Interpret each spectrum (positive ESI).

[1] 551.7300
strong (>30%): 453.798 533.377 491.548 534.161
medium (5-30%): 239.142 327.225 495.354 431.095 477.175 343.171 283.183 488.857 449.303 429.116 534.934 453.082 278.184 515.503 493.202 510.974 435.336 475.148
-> Likely inorganic or metal-containing ion. A better scan would help confirm this. Confidence 0.78. RT = 1.8 min

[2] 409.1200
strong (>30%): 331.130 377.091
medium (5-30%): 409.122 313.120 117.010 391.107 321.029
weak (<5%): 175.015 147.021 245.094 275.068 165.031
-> Likely metal adduct ion. Confidence 0.80. RT = 4.3 min

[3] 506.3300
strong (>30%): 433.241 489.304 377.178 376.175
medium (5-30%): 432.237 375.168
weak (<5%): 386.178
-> Neutral losses: NH3 to 489.304. Formula: undetermined. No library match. RT = 5.6 min

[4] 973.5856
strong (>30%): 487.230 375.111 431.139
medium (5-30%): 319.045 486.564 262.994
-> Tentative composition C58H87O8P2+. A better scan would help confirm this. Confidence 0.82. RT = 6.0 min.
Structure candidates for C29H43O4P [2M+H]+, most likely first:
- CC(C)(C)c1cc2c(c(C(C)(C)C)c1)OP(=O)(O)Oc1c(cc(C(C)(C)C)cc1C(C)(C)C)C2, p=0.30
- other, p=0.70
Peak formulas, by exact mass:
- 375.111 C16H25O6P2+

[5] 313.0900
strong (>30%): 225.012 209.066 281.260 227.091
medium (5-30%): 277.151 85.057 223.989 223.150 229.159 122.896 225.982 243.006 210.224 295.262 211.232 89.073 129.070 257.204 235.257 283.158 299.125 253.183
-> Neutral losses: C3H2O3 to 227.091. Small ions: 129.070 C10H9+. Formula: undetermined. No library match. RT = 8.3 min

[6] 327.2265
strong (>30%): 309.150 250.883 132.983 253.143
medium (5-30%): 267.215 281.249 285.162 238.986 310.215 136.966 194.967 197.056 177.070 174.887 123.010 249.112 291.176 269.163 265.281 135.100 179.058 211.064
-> Formula: undetermined. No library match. RT = 9.0 min

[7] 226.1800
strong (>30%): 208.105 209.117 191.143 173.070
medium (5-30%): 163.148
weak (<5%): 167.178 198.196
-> Ion formula C13H24NO2+; adduct and structure open. A better scan would help confirm this. Some main peaks are unassigned, so the spectrum may be mixed. RT = 9.8 min

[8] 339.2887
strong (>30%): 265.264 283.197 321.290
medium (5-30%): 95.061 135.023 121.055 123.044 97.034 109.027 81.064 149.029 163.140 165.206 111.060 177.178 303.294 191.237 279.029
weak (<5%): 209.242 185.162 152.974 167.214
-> Ion formula C21H39O3+; adduct and structure open. A better scan would help confirm this. Some main peaks are unassigned, so the spectrum may be mixed. RT = 10.0 min

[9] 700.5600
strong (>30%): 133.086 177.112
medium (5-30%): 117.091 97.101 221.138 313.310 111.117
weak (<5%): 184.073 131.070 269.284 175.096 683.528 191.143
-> Small ions: 133.086 C6H13O3+, 117.091 C6H13O2+, 111.117 C8H15+, 97.101 C7H13+. Possible markers: 133.086 (polyethylene glycol unit). Tentative formulas, best first: C40H79NO6P+ 0.32. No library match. RT = 10.0 min

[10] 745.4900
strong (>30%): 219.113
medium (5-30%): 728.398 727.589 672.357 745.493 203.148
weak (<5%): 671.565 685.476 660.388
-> Tentative composition C44H65N4O6+. This ion alone may not settle the call. Confidence 0.60. RT = 11.0 min.
Peak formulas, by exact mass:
- 219.113 C12H15N2O2+
- 745.493 precursor

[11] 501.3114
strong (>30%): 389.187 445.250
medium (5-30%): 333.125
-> C30H46O4P+; most likely C30H45O4P as [M+H]+. No structure assigned. Confidence 0.78. RT = 11.4 min.
Structure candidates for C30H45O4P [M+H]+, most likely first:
- CC1c2cc(C(C)(C)C)cc(C(C)(C)C)c2OP(=O)(O)Oc2c1cc(C(C)(C)C)cc2C(C)(C)C, p=0.22
- Cc1c(C(C)(C)C)cc(C(C)(C)C)c2c1-c1c(C)c(C(C)(C)C)cc(C(C)(C)C)c1OP(=O)(O)O2, p=0.06
- CC(C)(C)c1cc2c(c(C(C)(C)C)c1)OP(=O)(O)Oc1c(cc(C(C)(C)C)cc1C(C)(C)C)CC2, p=0.04
- other, p=0.68
Peak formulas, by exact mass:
- 333.125 C18H22O4P+ loss of C12H24
- 389.187 C22H30O4P+ loss of C8H16
- 445.250 C26H38O4P+ loss of C4H8

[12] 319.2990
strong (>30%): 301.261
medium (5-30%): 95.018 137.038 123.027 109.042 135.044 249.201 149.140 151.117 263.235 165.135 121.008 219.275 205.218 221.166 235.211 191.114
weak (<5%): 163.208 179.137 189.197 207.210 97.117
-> Ion formula C22H39O+; adduct and structure open. A better scan would help confirm this. Some main peaks are unassigned, so the spectrum may be mixed. RT = 12.0 min

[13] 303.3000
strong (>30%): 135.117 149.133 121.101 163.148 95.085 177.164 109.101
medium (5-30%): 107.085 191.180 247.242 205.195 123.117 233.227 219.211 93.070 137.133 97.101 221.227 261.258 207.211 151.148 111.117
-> Small ions: 97.101 C7H13+, 95.085 C7H11+, 93.070 C7H9+. Tentative formulas, best first: C17H39N2O2+ 0.21. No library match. RT = 13.8 min

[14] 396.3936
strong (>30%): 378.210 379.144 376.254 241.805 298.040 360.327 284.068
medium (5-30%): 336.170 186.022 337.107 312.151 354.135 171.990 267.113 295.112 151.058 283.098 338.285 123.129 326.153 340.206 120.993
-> Formula: undetermined. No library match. RT = 13.9 min

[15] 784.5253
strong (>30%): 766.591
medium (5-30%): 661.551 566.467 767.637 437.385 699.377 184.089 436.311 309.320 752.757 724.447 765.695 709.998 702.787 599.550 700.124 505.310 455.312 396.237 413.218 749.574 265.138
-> Tentative composition C48H70N3O6+. This ion alone may not settle the call. RT = 14.1 min

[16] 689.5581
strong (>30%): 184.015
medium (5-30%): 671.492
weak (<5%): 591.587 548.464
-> Tentative composition C38H78N2O6P+. Confidence 0.83. RT = 17.4 min.
Peak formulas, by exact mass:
- 184.015 C7H7NO3P+

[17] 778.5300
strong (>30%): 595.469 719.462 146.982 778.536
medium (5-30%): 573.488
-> Tentative composition C42H78NNaO8P+. Likely class: Glycerophospholipids. Confidence 0.51. RT = 17.4 min.
Peak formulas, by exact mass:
- 146.982 C2H5NaO4P+
- 573.488 C37H65O4+
- 719.462 C39H69NaO8P+ loss of C3H9N
- 778.536 precursor

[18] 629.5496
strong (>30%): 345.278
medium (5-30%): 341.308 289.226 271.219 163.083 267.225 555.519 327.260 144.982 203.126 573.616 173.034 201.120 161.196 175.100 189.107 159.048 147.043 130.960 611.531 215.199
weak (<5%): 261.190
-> Tentative composition C41H73O4+. RT = 17.7 min

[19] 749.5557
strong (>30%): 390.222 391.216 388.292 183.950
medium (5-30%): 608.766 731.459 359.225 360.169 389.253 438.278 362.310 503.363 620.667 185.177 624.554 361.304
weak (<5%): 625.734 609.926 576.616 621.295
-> Tentative formulas, best first: C41H79N2NaO6P+ 0.25. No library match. RT = 19.0 min

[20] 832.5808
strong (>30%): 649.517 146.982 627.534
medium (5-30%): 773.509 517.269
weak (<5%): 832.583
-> Tentatively the lipid PC 38:4 (C46H84NO8P, [M+Na]+). Confidence 0.50. RT = 20.1 min.
Peak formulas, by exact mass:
- 146.982 C2H5NaO4P+
- 517.269 C27H43NaO6P+
- 773.509 C43H75NaO8P+ loss of C3H9N
- 832.583 precursor

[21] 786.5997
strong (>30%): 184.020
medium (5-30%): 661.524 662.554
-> Tentative composition C44H85NO8P+. A better scan would help confirm this. RT = 21.8 min

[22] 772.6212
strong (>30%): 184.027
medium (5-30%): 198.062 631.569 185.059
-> Tentative composition C44H87NO7P+. A better scan would help confirm this. RT = 21.8 min

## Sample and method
Mass spectrometer: LTQ Velos ETD
Study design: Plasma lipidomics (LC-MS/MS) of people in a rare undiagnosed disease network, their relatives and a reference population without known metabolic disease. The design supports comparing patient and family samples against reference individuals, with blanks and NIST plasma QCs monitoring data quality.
Run type: pooled QC
Method: LC-MS/MS lipidomics positive mode
Study: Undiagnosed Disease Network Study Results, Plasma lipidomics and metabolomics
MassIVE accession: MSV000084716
